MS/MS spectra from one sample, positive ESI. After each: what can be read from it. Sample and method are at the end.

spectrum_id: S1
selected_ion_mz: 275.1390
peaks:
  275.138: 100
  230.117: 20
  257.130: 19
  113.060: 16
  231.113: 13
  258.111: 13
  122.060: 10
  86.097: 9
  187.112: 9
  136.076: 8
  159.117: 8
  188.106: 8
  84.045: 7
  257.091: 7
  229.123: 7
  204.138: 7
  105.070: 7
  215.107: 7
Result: Ion formula probably C15H19N2O3+. tR 263 s.
Annotated peaks: 275.138: C15H19N2O3+ (precursor) | 257.130: C15H17N2O2+ loss of H2O | 231.113: C13H15N2O2+ loss of C2H4O | 215.107: C14H15O2+ loss of CH4N2O | 204.138: C13H18NO+ loss of C2HNO2 | 187.112: C13H15O+ loss of C2H4N2O2 | 159.117: C12H15+ loss of C3H4N2O3 | 136.076: C8H10NO+ loss of C7H9NO2 | 122.060: C7H8NO+ loss of C8H11NO2 | 113.060: C6H9O2+ loss of C9H10N2O | 105.070: C8H9+ loss of C7H10N2O3 | 86.097: C5H12N+ loss of C10H7NO3 | 84.045: C4H6NO+ loss of C11H13NO2

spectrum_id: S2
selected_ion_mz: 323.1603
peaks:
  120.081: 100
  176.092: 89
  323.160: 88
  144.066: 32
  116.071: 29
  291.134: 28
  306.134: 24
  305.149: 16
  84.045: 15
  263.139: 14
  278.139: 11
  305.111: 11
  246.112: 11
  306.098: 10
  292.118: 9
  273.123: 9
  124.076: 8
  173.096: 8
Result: Tentatively COC(=O)CCC(NC(=O)C(N)Cc1ccccc1)C(=O)OC or a related isomer (C16H22N2O5, [M+H]+). Class: Carboxylic acids and derivatives. tR 261 s.
Candidates for C16H22N2O5 [M+H]+, with the chance of each: 0.49 COC(=O)CCC(NC(=O)C(N)Cc1ccccc1)C(=O)OC | 0.51 something else
Annotated peaks: 323.160: C16H23N2O5+ (precursor) | 306.134: C16H20NO5+ loss of NH3 | 292.118: C15H18NO5+ loss of CH5N | 291.134: C15H19N2O4+ loss of CH4O | 278.139: C15H20NO4+ loss of CH3NO | 273.123: C15H17N2O3+ loss of CH6O2 | 263.139: C14H19N2O3+ loss of C2H4O2 | 176.092: C7H14NO4+ loss of C9H9NO | 173.096: C12H13O+ loss of C4H10N2O4 | 144.066: C6H10NO3+ loss of C10H13NO2 | 124.076: C7H10NO+ loss of C9H13NO4 | 120.081: C8H10N+ | 116.071: C5H10NO2+ | 84.045: C4H6NO+

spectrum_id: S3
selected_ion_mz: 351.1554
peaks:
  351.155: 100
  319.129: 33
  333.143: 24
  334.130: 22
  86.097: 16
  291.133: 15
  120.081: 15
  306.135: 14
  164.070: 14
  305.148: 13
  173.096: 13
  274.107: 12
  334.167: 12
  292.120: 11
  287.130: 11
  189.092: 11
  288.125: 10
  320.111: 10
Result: Ion formula probably C17H23N2O6+. tR 266 s.
Annotated peaks: 351.155: C17H23N2O6+ (precursor) | 334.130: C17H20NO6+ loss of NH3 | 319.129: C16H19N2O5+ loss of CH4O | 306.135: C16H20NO5+ loss of CH3NO | 288.125: C16H18NO4+ loss of CH5NO2 | 274.107: C15H16NO4+ loss of C2H7NO2 | 189.092: C12H13O2+ loss of C5H10N2O4 | 173.096: C12H13O+ loss of C5H10N2O5 | 164.070: C9H10NO2+ loss of C8H13NO4 | 120.081: C8H10N+ | 86.097: C5H12N+

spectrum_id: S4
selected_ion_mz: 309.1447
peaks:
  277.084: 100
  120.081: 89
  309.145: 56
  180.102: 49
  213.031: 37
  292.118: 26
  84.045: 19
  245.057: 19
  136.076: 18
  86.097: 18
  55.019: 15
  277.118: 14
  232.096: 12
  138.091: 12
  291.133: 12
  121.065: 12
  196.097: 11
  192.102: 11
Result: Likely formula C15H20N2O5 ([M+H]+, ion C15H21N2O5+). Class: Carboxylic acids and derivatives. tR 265 s.
Annotated peaks: 309.145: C15H21N2O5+ (precursor) | 292.118: C15H18NO5+ loss of NH3 | 277.118: C14H17N2O4+ loss of CH4O | 196.097: C10H14NO3+ loss of C5H7NO2 | 192.102: C11H14NO2+ loss of C4H7NO3 | 180.102: C10H14NO2+ loss of C5H7NO3 | 138.091: C8H12NO+ loss of C7H9NO4 | 136.076: C8H10NO+ loss of C7H11NO4 | 121.065: C8H9O+ loss of C7H12N2O4 | 120.081: C8H10N+ loss of C7H11NO5 | 86.097: C5H12N+ | 84.045: C4H6NO+ | 55.019: C3H3O+

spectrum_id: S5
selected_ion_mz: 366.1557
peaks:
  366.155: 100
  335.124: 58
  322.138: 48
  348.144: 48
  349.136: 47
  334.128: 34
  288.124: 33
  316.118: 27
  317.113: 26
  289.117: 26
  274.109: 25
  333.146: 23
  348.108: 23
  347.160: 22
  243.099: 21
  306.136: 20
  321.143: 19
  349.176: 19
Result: Likely formula C18H23NO7 ([M+H]+, ion C18H24NO7+). tR 266 s.
Annotated peaks: 366.155: C18H24NO7+ (precursor) | 316.118: C17H18NO5+ loss of CH6O2 | 306.136: C16H20NO5+ loss of C2H4O2 | 289.117: C12H19NO7+• | 288.124: C16H18NO4+ loss of C2H6O3 | 274.109: C15H16NO4+ loss of C3H8O3

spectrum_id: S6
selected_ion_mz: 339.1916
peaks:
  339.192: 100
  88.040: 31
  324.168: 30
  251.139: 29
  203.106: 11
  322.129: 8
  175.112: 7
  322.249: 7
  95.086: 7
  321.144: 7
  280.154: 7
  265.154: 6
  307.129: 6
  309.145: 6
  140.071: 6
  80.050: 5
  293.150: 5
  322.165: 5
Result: Ion formula probably C17H27N2O5+. This scan alone may not settle the call. tR 261 s.
Annotated peaks: 339.192: C17H27N2O5+ (precursor) | 324.168: C16H24N2O5+• | 322.165: C17H24NO5+ loss of NH3 | 309.145: C15H21N2O5+ loss of C2H6 | 293.150: C15H21N2O4+ loss of C2H6O | 251.139: C13H19N2O3+ loss of C4H8O2 | 175.112: C12H15O+ loss of C5H12N2O4 | 140.071: C7H10NO2+ loss of C10H17NO3 | 95.086: C7H11+ | 88.040: C3H6NO2+ | 80.050: C5H6N+

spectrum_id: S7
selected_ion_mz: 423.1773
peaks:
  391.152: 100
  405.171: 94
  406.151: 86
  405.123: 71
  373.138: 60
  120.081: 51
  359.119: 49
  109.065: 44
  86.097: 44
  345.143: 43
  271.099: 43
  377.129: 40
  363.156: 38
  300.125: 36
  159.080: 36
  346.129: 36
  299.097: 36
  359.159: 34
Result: Ion formula probably C20H27N2O8+. This scan alone may not settle the call. tR 263 s.
Annotated peaks: 406.151: C20H24NO8+ loss of NH3 | 391.152: C19H23N2O7+ loss of CH4O | 363.156: C18H23N2O6+ loss of C2H4O2 | 359.159: C16H25NO8+• | 346.129: C18H20NO6+ loss of C2H7NO2 | 345.143: C15H23NO8+• | 300.125: C17H18NO4+ loss of C3H9NO4 | 159.080: C11H11O+ | 120.081: C8H10N+ | 109.065: C7H9O+ | 86.097: C5H12N+

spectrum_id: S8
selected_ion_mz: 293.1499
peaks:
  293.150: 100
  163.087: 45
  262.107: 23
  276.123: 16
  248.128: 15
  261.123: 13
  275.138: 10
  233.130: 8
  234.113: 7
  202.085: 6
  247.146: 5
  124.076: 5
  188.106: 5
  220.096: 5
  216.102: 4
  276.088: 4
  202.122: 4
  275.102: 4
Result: Likely formula C15H20N2O4 ([M+H]+, ion C15H21N2O4+). tR 263 s.
Candidates for C15H20N2O4 [M+H]+, with the chance of each: 0.09 Epiderstatin, CC1CC(C)C(O)=NC1=CC(=O)CC1CC(=O)N=C(O)C1 | 0.07 Bripiodionen, CC(C)C1OC(=C2C(=O)C(CC(N)=O)N=C2O)C=CC1C | 0.84 something else
Annotated peaks: 293.150: C15H21N2O4+ (precursor) | 276.123: C15H18NO4+ loss of NH3 | 261.123: C14H17N2O3+ loss of CH4O | 234.113: C13H16NO3+ loss of C2H5NO | 216.102: C13H14NO2+ loss of C2H7NO2 | 202.122: C13H16NO+ loss of C2H5NO3 | 163.087: C9H11N2O+ loss of C6H10O3 | 124.076: C7H10NO+ loss of C8H11NO3

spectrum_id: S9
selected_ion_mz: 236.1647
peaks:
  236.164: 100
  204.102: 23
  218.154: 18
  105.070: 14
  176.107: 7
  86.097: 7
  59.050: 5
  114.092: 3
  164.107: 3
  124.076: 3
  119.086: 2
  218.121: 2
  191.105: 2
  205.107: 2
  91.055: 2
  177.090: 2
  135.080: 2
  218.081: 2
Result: The ion is C14H22NO2+. tR 261 s.
Annotated peaks: 236.164: C14H22NO2+ (precursor) | 218.154: C14H20NO+ loss of H2O | 176.107: C11H14NO+ loss of C3H8O | 164.107: C10H14NO+ loss of C4H8O | 135.080: C9H11O+ loss of C5H11NO | 124.076: C7H10NO+ loss of C7H12O | 119.086: C9H11+ loss of C5H11NO2 | 114.092: C6H12NO+ loss of C8H10O | 105.070: C8H9+ loss of C6H13NO2 | 91.055: C7H7+ loss of C7H15NO2 | 86.097: C5H12N+ loss of C9H10O2 | 59.050: C3H7O+ loss of C11H15NO

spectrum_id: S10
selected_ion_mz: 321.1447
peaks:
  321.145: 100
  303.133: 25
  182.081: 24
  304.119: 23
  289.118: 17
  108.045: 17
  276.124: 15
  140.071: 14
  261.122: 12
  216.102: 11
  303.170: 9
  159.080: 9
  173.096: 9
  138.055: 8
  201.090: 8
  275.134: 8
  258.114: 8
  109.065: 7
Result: The ion is C16H21N2O5+. This scan alone may not settle the call. tR 261 s.
Annotated peaks: 321.145: C16H21N2O5+ (precursor) | 304.119: C16H18NO5+ loss of NH3 | 276.124: C15H18NO4+ loss of CH3NO | 258.114: C15H16NO3+ loss of CH5NO2 | 182.081: C9H12NO3+ loss of C7H9NO2 | 159.080: C11H11O+ loss of C5H10N2O4 | 140.071: C7H10NO2+ loss of C9H11NO3 | 138.055: C7H8NO2+ loss of C9H13NO3 | 109.065: C7H9O+ | 108.045: C6H6NO+

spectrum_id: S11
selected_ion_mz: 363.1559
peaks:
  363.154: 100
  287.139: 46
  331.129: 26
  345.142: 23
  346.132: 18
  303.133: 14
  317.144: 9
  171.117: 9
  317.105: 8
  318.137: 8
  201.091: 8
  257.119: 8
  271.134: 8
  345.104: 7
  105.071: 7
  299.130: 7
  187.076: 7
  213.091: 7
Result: Small ions: 171.117 C13H15+, 105.071 C8H9+. tR 264 s.

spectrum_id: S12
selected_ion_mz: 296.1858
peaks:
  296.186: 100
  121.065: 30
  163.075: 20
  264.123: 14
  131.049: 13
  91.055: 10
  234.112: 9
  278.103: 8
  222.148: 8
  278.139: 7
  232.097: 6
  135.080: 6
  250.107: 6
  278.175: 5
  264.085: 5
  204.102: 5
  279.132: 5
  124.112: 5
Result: Likely formula C16H25NO4 ([M+H]+, ion C16H26NO4+). tR 262 s.
Annotated peaks: 296.186: C16H26NO4+ (precursor) | 278.175: C16H24NO3+ loss of H2O | 234.112: C13H16NO3+ loss of C3H10O | 163.075: C10H11O2+ loss of C6H15NO2 | 135.080: C9H11O+ loss of C7H15NO3 | 131.049: C9H7O+ loss of C7H19NO3 | 124.112: C8H14N+ loss of C8H12O4 | 121.065: C8H9O+ loss of C8H17NO3 | 91.055: C7H7+

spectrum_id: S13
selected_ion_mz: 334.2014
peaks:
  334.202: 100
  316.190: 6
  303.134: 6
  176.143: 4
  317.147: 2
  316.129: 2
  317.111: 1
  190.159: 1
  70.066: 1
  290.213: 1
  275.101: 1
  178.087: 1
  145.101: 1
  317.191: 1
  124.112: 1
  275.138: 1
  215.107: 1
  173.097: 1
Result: The ion is C19H28NO4+. tR 260 s.
Annotated peaks: 334.202: C19H28NO4+ (precursor) | 290.213: C18H28NO2+ loss of CO2 | 215.107: C14H15O2+ loss of C5H13NO2 | 190.159: C13H20N+ loss of C6H8O4 | 178.087: C10H12NO2+ loss of C9H16O2 | 176.143: C12H18N+ loss of C7H10O4 | 173.097: C12H13O+ loss of C7H15NO3 | 145.101: C11H13+ loss of C8H15NO4 | 124.112: C8H14N+ | 70.066: C4H8N+

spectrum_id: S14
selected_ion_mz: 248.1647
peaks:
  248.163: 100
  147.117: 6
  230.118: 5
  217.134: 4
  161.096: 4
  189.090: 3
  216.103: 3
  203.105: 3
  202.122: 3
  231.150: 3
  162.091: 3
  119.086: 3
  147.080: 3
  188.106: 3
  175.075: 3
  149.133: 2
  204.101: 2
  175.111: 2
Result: Losses from the precursor: C2H6O to 202.122. Small ions: 149.133 C11H17+, 147.117 C11H15+, 119.086 C9H11+. tR 265 s.

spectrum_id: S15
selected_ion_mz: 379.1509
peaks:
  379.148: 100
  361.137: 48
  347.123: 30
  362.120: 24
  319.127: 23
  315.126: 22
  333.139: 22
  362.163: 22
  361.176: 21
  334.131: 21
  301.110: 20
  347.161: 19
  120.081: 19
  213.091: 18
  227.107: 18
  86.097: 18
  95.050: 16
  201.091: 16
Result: Losses from the precursor: CH3NO to 334.131. Small ions: 120.081 C8H10N+, 95.050 C6H7O+, 86.097 C5H12N+. Often a marker: 120.081 (phenylalanine immonium), 86.097 (leucine or isoleucine immonium); isomers are possible. tR 264 s.

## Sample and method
Source given for the study: environmental samples
Preparation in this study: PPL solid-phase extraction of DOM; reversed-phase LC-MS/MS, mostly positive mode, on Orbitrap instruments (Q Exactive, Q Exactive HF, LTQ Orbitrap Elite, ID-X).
Extract: PPL solid-phase extraction
Material: algae extract 15% in marine DOM
Method: laboratory 12
Study: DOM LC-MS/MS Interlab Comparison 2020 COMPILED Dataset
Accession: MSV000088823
